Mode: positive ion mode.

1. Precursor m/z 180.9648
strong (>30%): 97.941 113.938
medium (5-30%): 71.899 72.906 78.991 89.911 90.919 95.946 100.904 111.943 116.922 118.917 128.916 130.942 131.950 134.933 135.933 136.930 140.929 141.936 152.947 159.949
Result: Reads as inorganic or metal-containing ion. It comes off at 12.5 min.

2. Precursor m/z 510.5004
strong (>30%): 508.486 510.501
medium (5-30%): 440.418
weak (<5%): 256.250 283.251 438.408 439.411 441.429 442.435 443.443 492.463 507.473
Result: Tentative formulas, best first: C36H64N+ 0.12. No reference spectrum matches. It comes off at 11.5 min.

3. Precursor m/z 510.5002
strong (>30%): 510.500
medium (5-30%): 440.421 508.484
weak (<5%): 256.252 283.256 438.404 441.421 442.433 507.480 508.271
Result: Neutral losses: C5H8 to 442.433. Tentative formulas, best first: C36H64N+ 0.19; C31H64N3O2+ 0.08. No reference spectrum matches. It comes off at 12.1 min.

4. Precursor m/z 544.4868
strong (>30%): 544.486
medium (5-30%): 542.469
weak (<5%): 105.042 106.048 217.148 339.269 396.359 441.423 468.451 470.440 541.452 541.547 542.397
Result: Tentative formulas, best first: C34H62N3O2+ 0.21. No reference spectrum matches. It comes off at 11.0 min.

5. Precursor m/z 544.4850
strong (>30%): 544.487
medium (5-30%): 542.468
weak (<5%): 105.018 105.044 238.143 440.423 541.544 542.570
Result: Tentative formulas, best first: C34H62N3O2+ 0.15. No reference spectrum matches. It comes off at 12.0 min.

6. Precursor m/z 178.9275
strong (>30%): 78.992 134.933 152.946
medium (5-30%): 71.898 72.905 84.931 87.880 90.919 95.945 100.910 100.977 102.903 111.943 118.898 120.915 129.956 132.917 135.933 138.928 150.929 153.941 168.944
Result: Reads as inorganic or metal-containing ion. It comes off at 12.5 min.

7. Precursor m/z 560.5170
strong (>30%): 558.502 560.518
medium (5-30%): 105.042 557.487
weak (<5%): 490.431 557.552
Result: Tentative formulas, best first: C35H66N3O2+ 0.23. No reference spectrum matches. It comes off at 12.0 min.

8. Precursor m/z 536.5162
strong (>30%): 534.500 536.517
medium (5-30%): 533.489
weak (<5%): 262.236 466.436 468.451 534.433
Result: Tentative formulas, best first: C38H66N+ 0.23. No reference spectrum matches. It comes off at 11.9 min.

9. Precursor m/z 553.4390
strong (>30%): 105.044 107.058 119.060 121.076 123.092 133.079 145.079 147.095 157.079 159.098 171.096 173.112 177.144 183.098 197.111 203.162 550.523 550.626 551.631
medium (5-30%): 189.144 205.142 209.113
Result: Formula: undetermined. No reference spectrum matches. It comes off at 11.4 min.

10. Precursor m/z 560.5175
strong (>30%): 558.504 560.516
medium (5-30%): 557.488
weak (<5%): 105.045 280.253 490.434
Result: Tentative formulas, best first: C35H66N3O2+ 0.51. The first would be C35H65N3O2 as [M+H]+. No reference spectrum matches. It comes off at 11.1 min.

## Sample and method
Source: Cyanobacteria
Mass spectrometer: maXis
Sample: method: C18 reversed phase, ESI, maXis Q-TOF
Title: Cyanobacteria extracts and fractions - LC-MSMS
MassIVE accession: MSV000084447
